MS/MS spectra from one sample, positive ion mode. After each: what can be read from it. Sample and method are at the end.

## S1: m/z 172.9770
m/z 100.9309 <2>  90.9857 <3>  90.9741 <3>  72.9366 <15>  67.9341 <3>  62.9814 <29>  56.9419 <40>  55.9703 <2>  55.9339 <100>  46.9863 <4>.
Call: Reads as inorganic or metal-containing ion. Confidence 0.80. tR 10 s.

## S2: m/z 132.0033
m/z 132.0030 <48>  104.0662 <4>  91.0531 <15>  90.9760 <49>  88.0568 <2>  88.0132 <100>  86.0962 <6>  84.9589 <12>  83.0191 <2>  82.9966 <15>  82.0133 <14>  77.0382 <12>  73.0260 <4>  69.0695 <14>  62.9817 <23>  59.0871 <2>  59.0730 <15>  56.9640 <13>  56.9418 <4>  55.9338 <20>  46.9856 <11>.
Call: Probably not a sample metabolite as such: salt cluster ion, C3H4NO2Na2+. This scan alone may not settle the call. Confidence 0.95. tR 20 s.

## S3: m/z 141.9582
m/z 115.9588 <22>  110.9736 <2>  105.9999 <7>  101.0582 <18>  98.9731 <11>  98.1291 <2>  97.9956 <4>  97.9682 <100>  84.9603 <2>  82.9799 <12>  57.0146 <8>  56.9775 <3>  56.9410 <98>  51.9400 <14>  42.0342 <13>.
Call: Reads as inorganic or metal-containing ion. This scan alone may not settle the call. Confidence 0.78. tR 20 s.

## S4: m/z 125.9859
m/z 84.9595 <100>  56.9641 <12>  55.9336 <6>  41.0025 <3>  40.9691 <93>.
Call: Reads as inorganic or metal-containing ion. Confidence 0.80. tR 21 s.

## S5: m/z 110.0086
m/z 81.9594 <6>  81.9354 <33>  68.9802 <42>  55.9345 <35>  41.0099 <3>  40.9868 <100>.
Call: Reads as inorganic or metal-containing ion. Confidence 0.80. tR 24 s.

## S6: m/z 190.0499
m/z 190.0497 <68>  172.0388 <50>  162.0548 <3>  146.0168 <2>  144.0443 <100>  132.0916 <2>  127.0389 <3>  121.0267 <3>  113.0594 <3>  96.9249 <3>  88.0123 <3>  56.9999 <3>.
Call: Precursor loses H2O to 172.0388, CH2O2 to 144.0443. Ion C10H8NO3+, likely [M+H]+ of C10H7NO3; structure open. This scan alone may not settle the call. Confidence 0.84. tR 47 s.

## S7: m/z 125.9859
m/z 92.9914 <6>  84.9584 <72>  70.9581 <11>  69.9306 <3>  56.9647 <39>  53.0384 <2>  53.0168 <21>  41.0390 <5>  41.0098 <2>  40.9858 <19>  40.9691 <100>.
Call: Reads as inorganic or metal-containing ion. Confidence 0.80. tR 70 s.

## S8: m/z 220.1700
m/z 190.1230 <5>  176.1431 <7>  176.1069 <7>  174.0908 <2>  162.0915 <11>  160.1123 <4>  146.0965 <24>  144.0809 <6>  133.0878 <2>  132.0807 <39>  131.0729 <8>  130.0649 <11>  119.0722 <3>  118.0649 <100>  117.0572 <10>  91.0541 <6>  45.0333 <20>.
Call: Fragment formulas: 176.1431 C12H18N+, 162.0915 C10H12NO+, 146.0965 C10H12N+, 132.0807 C9H10N+, 118.0649 C8H8N+, 45.0333 C2H5O+. Ion C14H22NO+, likely [M+H]+ of C14H21NO; structure open. Confidence 0.75. tR 82 s.

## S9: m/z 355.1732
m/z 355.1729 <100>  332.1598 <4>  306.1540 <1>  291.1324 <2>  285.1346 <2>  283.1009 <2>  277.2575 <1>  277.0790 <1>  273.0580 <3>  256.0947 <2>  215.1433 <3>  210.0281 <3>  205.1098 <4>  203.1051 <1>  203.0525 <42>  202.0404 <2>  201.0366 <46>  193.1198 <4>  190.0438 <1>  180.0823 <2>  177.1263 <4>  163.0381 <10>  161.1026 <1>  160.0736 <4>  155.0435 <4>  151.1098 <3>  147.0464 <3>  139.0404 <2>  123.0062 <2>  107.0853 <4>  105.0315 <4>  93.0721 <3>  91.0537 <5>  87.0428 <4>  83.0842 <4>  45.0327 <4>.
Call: Ion C16H28NaO7+, likely [M+Na]+ of C16H28O7; structure open. This scan alone may not settle the call. Confidence 0.88. tR 83 s.

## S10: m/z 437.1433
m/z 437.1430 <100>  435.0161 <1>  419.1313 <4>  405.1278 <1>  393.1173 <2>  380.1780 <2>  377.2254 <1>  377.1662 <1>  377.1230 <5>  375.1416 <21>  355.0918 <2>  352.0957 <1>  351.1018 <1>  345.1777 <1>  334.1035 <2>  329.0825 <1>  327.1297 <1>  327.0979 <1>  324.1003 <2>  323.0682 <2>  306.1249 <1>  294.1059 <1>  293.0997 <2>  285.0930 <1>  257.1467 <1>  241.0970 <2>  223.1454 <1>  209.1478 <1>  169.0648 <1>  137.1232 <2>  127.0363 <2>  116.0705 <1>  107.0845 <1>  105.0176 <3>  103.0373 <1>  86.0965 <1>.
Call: Precursor loses H2O to 419.1313, C2H4O2 to 377.1230. Best ion formula, uncertain: C19H26NaO10+. This scan alone may not settle the call. Confidence 0.75. tR 86 s.
Possible structures for C19H26O10 [M+Na]+ (probability): CC(O)(CC(=O)O)CC(=O)OCC1OC(OCc2ccccc2)C(O)C(O)C1O: 0.13; none of these: 0.87

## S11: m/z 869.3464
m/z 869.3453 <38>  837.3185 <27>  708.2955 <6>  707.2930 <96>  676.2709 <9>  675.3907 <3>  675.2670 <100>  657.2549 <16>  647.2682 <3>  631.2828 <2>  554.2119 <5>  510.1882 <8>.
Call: Precursor loses CH4O to 837.3185, C6H10O5 to 707.2930. Ion C42H53N4O16+, likely [M+H]+ of C42H52N4O16; structure open. Likely class: Tetrapyrroles and derivatives. Confidence 0.88. tR 94 s.

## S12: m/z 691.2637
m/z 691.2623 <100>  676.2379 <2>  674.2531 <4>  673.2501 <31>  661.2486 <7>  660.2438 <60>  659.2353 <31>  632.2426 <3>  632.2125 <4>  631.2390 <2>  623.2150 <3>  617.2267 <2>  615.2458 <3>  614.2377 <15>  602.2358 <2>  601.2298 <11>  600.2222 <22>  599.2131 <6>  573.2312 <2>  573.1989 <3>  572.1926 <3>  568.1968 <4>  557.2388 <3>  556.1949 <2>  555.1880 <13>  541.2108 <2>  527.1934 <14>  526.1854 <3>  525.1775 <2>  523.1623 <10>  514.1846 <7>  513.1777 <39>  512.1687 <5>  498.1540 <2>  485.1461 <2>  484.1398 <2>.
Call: Precursor loses H2O to 673.2501, CH4O to 659.2353. Formula candidates: C38H40N2NaO9+ (score 0.39, explains 100%); C40H39N2O9+ (score 0.19, explains 97%); C31H47O15S+ (score 0.14, explains 100%). tR 97 s.

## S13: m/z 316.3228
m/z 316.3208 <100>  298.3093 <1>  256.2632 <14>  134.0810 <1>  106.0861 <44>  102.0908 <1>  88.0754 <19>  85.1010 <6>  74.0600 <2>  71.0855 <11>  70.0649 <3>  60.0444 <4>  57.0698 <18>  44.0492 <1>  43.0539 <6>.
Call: Peaks explained: 256.2632 C16H34NO+, 106.0861 C4H12NO2+, 88.0754 C4H10NO+, 85.1010 C6H13+, 71.0855 C5H11+, 57.0698 C4H9+. Ion C19H42NO2+, likely [M+H]+ of C19H41NO2; structure open. Likely class: Organonitrogen compounds. Confidence 0.86. tR 102 s.
Possible structures for C19H41NO2 [M+H]+ (probability): 2-[2-hydroxyethyl(pentadecyl)amino]ethanol, CCCCCCCCCCCCCCCN(CCO)CCO: 0.30; none of these: 0.70

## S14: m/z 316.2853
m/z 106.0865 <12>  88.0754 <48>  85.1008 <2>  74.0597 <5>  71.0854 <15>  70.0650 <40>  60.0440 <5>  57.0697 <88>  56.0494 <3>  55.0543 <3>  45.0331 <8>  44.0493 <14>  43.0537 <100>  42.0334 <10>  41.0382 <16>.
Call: Fragment formulas: 88.0754 C4H10NO+, 57.0697 C4H9+, 43.0537 C3H7+. Ion C18H38NO3+, likely [M+H]+ of C18H37NO3; structure open. Confidence 0.77. tR 102 s.

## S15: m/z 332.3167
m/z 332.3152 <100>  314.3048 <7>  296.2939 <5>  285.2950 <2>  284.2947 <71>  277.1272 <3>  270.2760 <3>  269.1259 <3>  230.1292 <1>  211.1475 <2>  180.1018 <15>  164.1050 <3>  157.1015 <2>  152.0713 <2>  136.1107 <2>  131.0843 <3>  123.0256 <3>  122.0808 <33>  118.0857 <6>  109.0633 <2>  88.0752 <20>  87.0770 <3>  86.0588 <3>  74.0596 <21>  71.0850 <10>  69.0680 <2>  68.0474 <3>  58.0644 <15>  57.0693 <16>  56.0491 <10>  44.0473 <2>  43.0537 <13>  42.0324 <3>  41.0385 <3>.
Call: Precursor loses H2O to 314.3048. Ion C19H42NO3+, likely [M+H]+ of C19H41NO3; structure open. Likely class: Organonitrogen compounds. This scan alone may not settle the call. Confidence 0.80. tR 109 s.
Possible structures for C19H41NO3 [M+H]+ (probability): CCCCCCCCCCCCCCC[N+]([O-])(CCO)CCO (in silico): 0.15; none of these: 0.85

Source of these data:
Source: Thapsia garganica
Preparation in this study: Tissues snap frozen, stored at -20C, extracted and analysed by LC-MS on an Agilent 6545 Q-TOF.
Study: Thapsia Chemical Defense
Tags: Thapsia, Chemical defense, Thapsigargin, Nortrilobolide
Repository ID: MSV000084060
